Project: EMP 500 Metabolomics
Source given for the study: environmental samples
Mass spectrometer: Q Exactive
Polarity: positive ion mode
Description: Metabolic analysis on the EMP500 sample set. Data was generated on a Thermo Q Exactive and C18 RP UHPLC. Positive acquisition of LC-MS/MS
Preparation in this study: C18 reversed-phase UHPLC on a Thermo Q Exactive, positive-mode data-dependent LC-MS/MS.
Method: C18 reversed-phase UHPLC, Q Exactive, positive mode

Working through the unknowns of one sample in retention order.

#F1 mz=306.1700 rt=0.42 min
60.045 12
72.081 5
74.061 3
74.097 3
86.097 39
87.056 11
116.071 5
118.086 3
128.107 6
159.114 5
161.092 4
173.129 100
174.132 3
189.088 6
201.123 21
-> Fragments with one fitting formula: 173.129 C8H17N2O2+, 128.107 C7H14NO+, 116.071 C5H10NO2+, 87.056 C3H7N2O+, 86.097 C5H12N+, 72.081 C4H10N+, 60.045 C2H6NO+.

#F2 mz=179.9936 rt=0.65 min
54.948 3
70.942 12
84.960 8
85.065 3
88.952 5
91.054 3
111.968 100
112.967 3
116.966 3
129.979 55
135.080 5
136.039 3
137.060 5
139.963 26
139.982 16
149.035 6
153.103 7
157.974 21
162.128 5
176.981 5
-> Likely inorganic or metal-containing ion.

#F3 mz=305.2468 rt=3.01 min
55.055 4 C4H7+
69.034 6 C4H5O+
81.070 7 C6H9+
83.049 9 C5H7O+
93.070 5 C7H9+
95.086 16 C7H11+
107.086 6 C8H11+ (C12H22O2 lost)
109.065 8 C7H9O+ (C13H24O lost)
109.101 16 C8H13+ (C12H20O2 lost)
115.076 5 C6H11O2+ (C14H22 lost)
119.086 6 C9H11+ (C11H22O2 lost)
121.101 8 C9H13+ (C11H20O2 lost)
123.117 9 C9H15+ (C11H18O2 lost)
126.014 4
133.101 14 C10H13+ (C10H20O2 lost)
137.096 4 C9H13O+ (C11H20O lost)
147.117 6 C11H15+ (C9H18O2 lost)
149.132 6 C11H17+ (C9H16O2 lost)
161.133 7 C12H17+ (C8H16O2 lost)
177.163 5 C13H21+ (C7H12O2 lost)
189.164 15 C14H21+ (C6H12O2 lost)
207.174 100 C14H23O+ (C6H10O lost)
259.145 33
260.147 9
263.165 8
273.157 12
287.161 4
305.249 5 C20H33O2+ (precursor)
-> Tentative composition C20H33O2+.

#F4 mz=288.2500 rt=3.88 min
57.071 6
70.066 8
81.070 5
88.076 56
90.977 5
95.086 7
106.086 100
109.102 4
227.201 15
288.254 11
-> Fragments with one fitting formula: 88.076 C4H10NO+, 70.066 C4H8N+, 57.071 C4H9+.

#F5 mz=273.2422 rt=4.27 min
57.070 19 C4H9+
67.055 11 C5H7+
69.070 32 C5H9+
71.086 13 C5H11+
81.070 36 C6H9+ (C10H24O3 lost)
83.086 13 C6H11+ (C10H22O3 lost)
85.065 9 C5H9O+ (C11H24O2 lost)
88.076 12
90.055 100
93.070 14 C7H9+ (C9H24O3 lost)
95.086 84 C7H11+ (C9H22O3 lost)
97.065 11 C6H9O+ (C10H24O2 lost)
97.102 25 C7H13+ (C9H20O3 lost)
107.085 38 C8H11+ (C8H22O3 lost)
109.102 16 C8H13+ (C8H20O3 lost)
121.101 71 C9H13+ (C7H20O3 lost)
123.118 9 C9H15+ (C7H18O3 lost)
131.086 11
133.101 9 C10H13+ (C6H20O3 lost)
135.117 33 C10H15+ (C6H18O3 lost)
147.116 9 C11H15+ (C5H18O3 lost)
164.880 8
171.118 10
177.164 49 C13H21+ (C3H12O3 lost)
187.148 36
195.175 38 C13H23O+ (C3H10O2 lost)
223.167 8
256.264 11
-> C16H33O3+; most likely C16H32O3 as [M+H]+. No structure assigned.

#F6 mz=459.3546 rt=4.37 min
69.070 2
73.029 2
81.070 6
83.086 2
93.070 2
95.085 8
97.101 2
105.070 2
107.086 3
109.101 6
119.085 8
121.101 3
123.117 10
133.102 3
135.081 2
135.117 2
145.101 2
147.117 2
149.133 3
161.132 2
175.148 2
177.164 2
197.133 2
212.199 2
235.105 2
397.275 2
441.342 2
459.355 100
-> Tentative formulas, best first: C23H47N4O5+ (100% of fragment height). Top candidate: [M+H]+ of C23H46N4O5. If C23H47N4O5+: fragments: 441.342 C23H45N4O4+, 235.105 C7H15N4O5+, 197.133 C15H17+, 177.164 C13H21+, 175.148 C13H19+, 161.132 C12H17+, 149.133 C11H17+, 147.117 C11H15+, 145.101 C11H13+, 135.117 C10H15+, 135.081 C9H11O+, 133.102 C10H13+, 123.117 C9H15+, 121.101 C9H13+, 119.085 C9H11+, 109.101 C8H13+, 107.086 C8H11+, 105.070 C8H9+, 97.101 C7H13+, 95.085 C7H11+, 93.070 C7H9+, 83.086 C6H11+, 81.070 C6H9+, 73.029 C3H5O2+, 69.070 C5H9+.

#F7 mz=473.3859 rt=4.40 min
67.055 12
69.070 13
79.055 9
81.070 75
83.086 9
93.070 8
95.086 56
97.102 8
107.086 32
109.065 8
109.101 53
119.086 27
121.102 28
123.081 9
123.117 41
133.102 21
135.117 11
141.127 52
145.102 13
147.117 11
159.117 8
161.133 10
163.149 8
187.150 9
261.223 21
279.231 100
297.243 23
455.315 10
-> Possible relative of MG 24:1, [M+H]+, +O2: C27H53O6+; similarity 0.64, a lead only. Tentative formulas, best first: C28H49N4O2+ (92% of fragment height); C27H53O6+ (83% of fragment height). Fragments with one fitting formula: 161.133 C12H17+, 159.117 C12H15+, 147.117 C11H15+, 145.102 C11H13+, 135.117 C10H15+, 133.102 C10H13+, 123.117 C9H15+, 123.081 C8H11O+, 121.102 C9H13+, 119.086 C9H11+, 109.101 C8H13+, 109.065 C7H9O+, 107.086 C8H11+, 97.102 C7H13+, 95.086 C7H11+, 93.070 C7H9+, 83.086 C6H11+, 81.070 C6H9+, 79.055 C6H7+, 69.070 C5H9+, 67.055 C5H7+.

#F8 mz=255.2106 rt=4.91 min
57.070 15 C4H9+ (C15H18 lost)
60.045 4
69.071 7 C5H9+ (C14H18 lost)
71.086 4 C5H11+ (C14H16 lost)
81.070 5 C6H9+ (C13H18 lost)
87.044 8
89.060 7
101.898 4
109.102 9 C8H13+ (C11H14 lost)
131.086 20 C10H11+ (C9H16 lost)
135.117 6 C10H15+ (C9H12 lost)
139.075 5
147.117 27 C11H15+ (C8H12 lost)
159.117 8 C12H15+ (C7H12 lost)
173.133 100 C13H17+ (C6H10 lost)
185.132 24 C14H17+ (C5H10 lost)
195.138 31
239.149 5
255.211 45 C19H27+ (precursor)
-> Tentative composition C19H27+.

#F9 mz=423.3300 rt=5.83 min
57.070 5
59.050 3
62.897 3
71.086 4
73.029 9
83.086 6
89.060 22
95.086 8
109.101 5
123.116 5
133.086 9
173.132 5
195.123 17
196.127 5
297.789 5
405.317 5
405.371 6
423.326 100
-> Tentative formulas, best first: C22H47O7+ (75% of fragment height). Top candidate: [M+H]+ of C22H46O7. If C22H47O7+: fragments: 195.123 C8H19O5+, 173.132 C13H17+, 133.086 C6H13O3+, 123.116 C9H15+, 109.101 C8H13+, 95.086 C7H11+, 89.060 C4H9O2+, 83.086 C6H11+, 73.029 C3H5O2+, 71.086 C5H11+, 59.050 C3H7O+, 57.070 C4H9+.

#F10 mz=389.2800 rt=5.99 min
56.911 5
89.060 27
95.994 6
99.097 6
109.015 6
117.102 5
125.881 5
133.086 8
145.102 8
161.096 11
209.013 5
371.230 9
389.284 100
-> Fragments with one fitting formula: 145.102 C11H13+, 117.102 C5H13N2O+, 89.060 C4H9O2+.
